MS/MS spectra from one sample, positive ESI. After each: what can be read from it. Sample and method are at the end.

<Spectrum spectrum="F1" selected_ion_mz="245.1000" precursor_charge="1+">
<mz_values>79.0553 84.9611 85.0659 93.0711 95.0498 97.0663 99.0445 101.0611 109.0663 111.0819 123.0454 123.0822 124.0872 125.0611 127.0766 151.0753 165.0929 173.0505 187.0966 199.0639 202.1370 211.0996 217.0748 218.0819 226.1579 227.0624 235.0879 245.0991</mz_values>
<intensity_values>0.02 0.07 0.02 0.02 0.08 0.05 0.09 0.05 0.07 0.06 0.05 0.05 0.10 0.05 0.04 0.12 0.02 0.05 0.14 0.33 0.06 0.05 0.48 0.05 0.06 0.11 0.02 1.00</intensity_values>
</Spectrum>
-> Low-mass fragments fit 95.0498 C6H7O+. Elutes at 1.1 min.

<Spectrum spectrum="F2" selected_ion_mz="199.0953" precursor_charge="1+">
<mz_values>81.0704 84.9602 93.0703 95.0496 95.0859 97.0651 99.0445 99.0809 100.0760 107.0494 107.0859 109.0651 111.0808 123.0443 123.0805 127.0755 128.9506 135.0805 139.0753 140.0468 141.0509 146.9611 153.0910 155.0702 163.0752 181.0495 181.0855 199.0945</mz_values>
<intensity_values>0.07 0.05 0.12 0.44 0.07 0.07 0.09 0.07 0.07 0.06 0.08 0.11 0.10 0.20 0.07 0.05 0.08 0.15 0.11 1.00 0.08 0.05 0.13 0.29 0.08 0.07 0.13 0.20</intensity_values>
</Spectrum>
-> C10H15O4+; most likely C10H14O4 as [M+H]+. No structure assigned. A better scan would help confirm this. Elutes at 1.1 min.
Peak assignments: 81.0704: C6H9+; 93.0703: C7H9+; 95.0496: C6H7O+; 95.0859: C7H11+; 97.0651: C6H9O+; 99.0445: C5H7O2+; 99.0809: C6H11O+; 107.0494: C7H7O+ (loss of C3H8O3); 107.0859: C8H11+ (loss of C2H4O4); 109.0651: C7H9O+ (loss of C3H6O3); 111.0808: C7H11O+ (loss of C3H4O3); 123.0443: C7H7O2+ (loss of C3H8O2); 127.0755: C7H11O2+ (loss of C3H4O2); 139.0753: C8H11O2+ (loss of C2H4O2); 140.0468: C7H8O3+•; 155.0702: C8H11O3+ (loss of C2H4O); 163.0752: C10H11O2+ (loss of 2 H2O); 181.0855: C10H13O3+ (loss of H2O); 199.0945: C10H15O4+ precursor

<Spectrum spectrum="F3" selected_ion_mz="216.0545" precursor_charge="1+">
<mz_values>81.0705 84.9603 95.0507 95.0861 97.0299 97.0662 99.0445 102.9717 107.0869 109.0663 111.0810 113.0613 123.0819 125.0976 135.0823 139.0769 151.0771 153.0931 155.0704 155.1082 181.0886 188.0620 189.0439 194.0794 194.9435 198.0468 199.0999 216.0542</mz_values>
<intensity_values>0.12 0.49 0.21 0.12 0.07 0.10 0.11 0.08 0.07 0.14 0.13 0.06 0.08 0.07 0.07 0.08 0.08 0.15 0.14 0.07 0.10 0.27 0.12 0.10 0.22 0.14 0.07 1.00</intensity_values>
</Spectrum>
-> Precursor loses HCN to 189.0439. Low-mass fragments fit 155.0704 C8H11O3+, 111.0810 C7H11O+, 99.0445 C5H7O2+, 81.0705 C6H9+. Elutes at 1.1 min.

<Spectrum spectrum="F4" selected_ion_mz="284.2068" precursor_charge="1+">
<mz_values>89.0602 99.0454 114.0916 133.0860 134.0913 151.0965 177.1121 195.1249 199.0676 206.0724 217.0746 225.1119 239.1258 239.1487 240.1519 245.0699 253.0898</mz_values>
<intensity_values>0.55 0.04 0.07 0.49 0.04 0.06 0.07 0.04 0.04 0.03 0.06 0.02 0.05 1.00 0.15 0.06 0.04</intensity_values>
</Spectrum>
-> Tentatively 3,6,9,12,15-Pentaoxaheptadecan-1-ol, CCOCCOCCOCCOCCOCCO (C12H26O6, [M+NH4]+). Elutes at 1.1 min.
Peak assignments: 89.0602: C4H9O2+; 151.0965: C6H15O4+; 239.1487: C10H23O6+ (loss of C2H7N)
Structure candidates for C12H26O6 [M+NH4]+, most likely first: 53% 3,6,9,12,15-Pentaoxaheptadecan-1-ol, CCOCCOCCOCCOCCOCCO; 47% other

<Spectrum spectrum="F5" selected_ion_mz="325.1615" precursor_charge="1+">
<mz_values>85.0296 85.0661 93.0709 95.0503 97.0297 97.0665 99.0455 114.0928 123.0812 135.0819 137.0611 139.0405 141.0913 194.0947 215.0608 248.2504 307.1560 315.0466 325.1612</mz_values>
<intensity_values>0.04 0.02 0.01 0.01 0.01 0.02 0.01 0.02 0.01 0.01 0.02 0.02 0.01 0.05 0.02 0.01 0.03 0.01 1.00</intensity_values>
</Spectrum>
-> Ion formula probably C15H26NaO6+. A better scan would help confirm this. Elutes at 1.2 min.

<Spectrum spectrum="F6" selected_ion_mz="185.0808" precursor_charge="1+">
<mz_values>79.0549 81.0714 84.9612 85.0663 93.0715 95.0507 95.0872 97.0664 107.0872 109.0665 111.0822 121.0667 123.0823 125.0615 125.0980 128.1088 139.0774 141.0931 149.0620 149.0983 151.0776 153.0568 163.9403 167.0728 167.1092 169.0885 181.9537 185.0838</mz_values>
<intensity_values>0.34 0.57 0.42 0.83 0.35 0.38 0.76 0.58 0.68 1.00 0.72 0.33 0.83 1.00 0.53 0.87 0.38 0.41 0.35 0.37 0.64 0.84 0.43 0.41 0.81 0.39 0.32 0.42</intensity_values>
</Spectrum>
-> Ion formula probably C9H13O4+. Much of the strong signal is not assigned to this ion. Elutes at 1.2 min.

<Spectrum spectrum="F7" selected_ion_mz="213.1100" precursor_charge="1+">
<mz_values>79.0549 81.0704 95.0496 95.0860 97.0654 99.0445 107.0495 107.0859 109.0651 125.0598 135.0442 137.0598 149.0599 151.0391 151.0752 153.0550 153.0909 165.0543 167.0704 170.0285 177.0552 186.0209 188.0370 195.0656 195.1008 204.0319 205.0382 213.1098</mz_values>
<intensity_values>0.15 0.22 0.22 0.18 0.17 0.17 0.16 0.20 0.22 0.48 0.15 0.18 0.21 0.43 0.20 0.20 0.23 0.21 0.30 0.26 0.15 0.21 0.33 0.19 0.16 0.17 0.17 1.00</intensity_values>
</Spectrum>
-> Ion formula probably C9H18NaO4+. Elutes at 1.1 min.

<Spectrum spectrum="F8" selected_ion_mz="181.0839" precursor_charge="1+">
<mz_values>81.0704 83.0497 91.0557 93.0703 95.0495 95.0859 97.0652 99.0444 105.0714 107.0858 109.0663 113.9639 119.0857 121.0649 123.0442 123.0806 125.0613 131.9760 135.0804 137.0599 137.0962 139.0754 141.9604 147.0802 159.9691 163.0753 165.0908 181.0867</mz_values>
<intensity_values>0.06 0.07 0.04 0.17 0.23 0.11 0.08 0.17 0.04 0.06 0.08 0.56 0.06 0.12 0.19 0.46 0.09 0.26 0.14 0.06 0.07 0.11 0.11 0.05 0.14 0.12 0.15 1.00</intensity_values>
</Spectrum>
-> Low-mass fragments fit 123.0442 C7H7O2+, 99.0444 C5H7O2+, 97.0652 C6H9O+, 95.0859 C7H11+, 83.0497 C5H7O+, 81.0704 C6H9+. Elutes at 1.2 min.

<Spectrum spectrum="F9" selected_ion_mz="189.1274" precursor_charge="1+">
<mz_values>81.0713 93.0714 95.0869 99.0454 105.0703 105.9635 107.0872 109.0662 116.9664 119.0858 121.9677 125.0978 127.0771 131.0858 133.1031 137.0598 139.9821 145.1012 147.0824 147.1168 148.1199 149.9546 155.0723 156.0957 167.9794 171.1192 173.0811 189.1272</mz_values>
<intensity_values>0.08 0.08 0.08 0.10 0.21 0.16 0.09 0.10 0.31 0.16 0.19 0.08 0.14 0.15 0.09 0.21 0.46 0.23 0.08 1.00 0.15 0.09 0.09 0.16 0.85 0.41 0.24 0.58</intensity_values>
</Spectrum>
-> The ion is C13H17O+. Much of the strong signal is not assigned to this ion. Elutes at 1.2 min.

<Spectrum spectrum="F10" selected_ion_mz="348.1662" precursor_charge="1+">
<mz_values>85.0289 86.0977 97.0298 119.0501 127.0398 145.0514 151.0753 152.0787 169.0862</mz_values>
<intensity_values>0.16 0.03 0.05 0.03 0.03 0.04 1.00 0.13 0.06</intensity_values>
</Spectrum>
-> Low-mass fragments fit 85.0289 C4H5O2+. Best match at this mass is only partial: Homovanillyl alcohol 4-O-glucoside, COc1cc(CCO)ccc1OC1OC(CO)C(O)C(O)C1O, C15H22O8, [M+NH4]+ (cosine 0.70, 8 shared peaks). Elutes at 1.1 min.

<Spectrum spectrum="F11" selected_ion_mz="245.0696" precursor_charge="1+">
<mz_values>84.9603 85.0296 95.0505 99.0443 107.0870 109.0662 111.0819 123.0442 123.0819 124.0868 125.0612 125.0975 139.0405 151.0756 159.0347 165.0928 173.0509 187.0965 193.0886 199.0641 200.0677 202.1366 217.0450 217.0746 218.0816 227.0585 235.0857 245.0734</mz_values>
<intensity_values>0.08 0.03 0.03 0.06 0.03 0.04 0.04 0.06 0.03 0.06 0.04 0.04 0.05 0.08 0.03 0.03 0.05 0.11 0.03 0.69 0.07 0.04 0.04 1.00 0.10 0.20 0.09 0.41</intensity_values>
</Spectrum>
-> Reads as metal adduct ion. A better scan would help confirm this. Elutes at 1.1 min.

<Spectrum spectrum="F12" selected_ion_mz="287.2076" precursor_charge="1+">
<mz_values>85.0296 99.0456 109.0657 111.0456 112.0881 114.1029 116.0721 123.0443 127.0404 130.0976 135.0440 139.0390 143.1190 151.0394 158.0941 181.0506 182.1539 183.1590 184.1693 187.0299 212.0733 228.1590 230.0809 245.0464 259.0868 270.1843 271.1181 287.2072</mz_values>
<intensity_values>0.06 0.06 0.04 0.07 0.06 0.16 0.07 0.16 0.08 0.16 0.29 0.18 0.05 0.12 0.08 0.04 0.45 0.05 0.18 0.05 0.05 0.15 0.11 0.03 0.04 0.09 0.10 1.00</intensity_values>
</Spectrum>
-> Ion formula probably C13H27N4O3+. Elutes at 1.1 min.
Peak assignments: 109.0657: C7H9O+; 114.1029: C5H12N3+; 123.0443: C7H7O2+; 130.0976: C5H12N3O+; 135.0440: C8H7O2+; 139.0390: C7H7O3+; 151.0394: C8H7O3+; 182.1539: C11H20NO+; 184.1693: C11H22NO+; 228.1590: C12H22NO3+ (loss of CH5N3); 287.2072: C13H27N4O3+ precursor

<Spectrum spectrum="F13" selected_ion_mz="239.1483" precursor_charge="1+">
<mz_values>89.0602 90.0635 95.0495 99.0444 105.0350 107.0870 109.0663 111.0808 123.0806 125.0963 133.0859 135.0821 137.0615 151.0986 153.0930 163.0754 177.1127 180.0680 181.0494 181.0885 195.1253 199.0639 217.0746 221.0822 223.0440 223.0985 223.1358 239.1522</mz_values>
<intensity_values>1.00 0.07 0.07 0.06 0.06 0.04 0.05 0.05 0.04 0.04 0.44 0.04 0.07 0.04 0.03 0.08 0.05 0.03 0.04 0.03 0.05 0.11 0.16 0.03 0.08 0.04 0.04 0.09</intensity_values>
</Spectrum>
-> Ion formula probably C10H23O6+. Possibly formed in the source. Elutes at 1.0 min.
Peak assignments: 89.0602: C4H9O2+; 95.0495: C6H7O+; 99.0444: C5H7O2+; 111.0808: C7H11O+; 177.1127: C8H17O4+ (loss of C2H6O2)

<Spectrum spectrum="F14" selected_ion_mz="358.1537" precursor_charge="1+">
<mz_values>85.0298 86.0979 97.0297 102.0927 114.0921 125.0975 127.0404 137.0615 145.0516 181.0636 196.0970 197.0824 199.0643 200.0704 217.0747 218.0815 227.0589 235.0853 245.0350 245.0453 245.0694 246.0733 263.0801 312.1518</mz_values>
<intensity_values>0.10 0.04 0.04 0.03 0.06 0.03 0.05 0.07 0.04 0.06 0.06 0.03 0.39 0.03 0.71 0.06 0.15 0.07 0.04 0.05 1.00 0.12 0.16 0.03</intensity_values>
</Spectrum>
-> Low-mass fragments fit 114.0921 C6H12NO+. Elutes at 1.1 min.

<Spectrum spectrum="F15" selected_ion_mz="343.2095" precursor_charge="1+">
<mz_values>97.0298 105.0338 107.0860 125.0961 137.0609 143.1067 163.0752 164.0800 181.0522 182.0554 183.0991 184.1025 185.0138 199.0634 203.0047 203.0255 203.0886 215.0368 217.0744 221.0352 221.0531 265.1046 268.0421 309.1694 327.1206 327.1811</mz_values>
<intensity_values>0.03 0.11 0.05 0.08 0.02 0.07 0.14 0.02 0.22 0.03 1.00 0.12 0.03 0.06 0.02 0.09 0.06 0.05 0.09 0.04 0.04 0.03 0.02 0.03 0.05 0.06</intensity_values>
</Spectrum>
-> Ion formula probably C16H32NaO6+. Elutes at 1.0 min.
Peak assignments: 105.0338: C7H5O+; 107.0860: C8H11+; 143.1067: C8H15O2+; 163.0752: C10H11O2+; 183.0991: C8H16NaO3+; 203.0886: C7H16NaO5+

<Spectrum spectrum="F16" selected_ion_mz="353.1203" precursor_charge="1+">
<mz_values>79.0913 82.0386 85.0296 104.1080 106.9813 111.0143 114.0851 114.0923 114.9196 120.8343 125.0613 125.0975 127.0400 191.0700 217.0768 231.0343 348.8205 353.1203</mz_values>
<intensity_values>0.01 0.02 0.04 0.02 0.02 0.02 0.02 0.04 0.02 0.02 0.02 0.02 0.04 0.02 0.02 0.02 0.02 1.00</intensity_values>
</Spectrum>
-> The ion is C15H22NaO8+. This ion alone may not settle the call. Elutes at 1.1 min.

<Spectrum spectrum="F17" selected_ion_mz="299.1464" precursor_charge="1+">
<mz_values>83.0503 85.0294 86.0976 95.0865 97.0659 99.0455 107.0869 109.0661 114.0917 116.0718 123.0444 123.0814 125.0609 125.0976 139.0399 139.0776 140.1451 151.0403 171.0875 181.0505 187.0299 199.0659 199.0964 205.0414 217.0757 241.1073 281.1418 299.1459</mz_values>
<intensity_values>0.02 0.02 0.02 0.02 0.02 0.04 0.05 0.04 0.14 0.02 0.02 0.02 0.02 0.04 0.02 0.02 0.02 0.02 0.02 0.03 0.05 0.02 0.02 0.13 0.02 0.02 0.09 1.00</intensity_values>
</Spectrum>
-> Low-mass fragments fit 171.0875 C6H11N4O2+, 114.0917 C6H12NO+. Elutes at 1.0 min.

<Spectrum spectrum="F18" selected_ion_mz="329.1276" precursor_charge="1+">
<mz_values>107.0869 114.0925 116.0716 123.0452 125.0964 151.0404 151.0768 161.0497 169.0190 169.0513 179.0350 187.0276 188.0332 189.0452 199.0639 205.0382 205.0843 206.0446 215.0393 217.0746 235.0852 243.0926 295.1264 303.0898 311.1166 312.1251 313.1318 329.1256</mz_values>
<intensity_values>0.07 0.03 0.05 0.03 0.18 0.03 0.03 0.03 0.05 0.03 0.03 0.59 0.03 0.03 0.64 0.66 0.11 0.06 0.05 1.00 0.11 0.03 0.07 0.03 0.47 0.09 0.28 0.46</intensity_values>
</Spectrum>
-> Precursor loses H2O to 311.1166. Elutes at 1.0 min.

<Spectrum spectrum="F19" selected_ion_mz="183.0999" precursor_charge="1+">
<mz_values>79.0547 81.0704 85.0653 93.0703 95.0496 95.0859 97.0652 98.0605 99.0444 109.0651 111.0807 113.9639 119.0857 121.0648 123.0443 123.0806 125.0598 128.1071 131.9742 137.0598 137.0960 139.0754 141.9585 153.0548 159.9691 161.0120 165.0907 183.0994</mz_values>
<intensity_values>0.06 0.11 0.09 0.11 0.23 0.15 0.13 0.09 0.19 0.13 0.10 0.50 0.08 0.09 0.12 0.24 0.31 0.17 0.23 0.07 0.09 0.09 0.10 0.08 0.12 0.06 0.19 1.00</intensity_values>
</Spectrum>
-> Precursor loses H2O to 165.0907. Low-mass fragments fit 153.0548 C8H9O3+, 125.0598 C7H9O2+, 123.0443 C7H7O2+, 121.0648 C8H9O+, 119.0857 C9H11+, 111.0807 C7H11O+, 109.0651 C7H9O+, 85.0653 C5H9O+. Elutes at 1.1 min.

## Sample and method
Source given for the study: Bike
Acquired on: Q Exactive
Study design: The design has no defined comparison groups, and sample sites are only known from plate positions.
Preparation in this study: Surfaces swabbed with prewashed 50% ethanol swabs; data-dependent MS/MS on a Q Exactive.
Setting: bike and helmet surfaces
Extract: 50% ethanol swab
Material: swab of bike, helmet or lock surface
Title: Wide MS Course Human Habitat Group 1
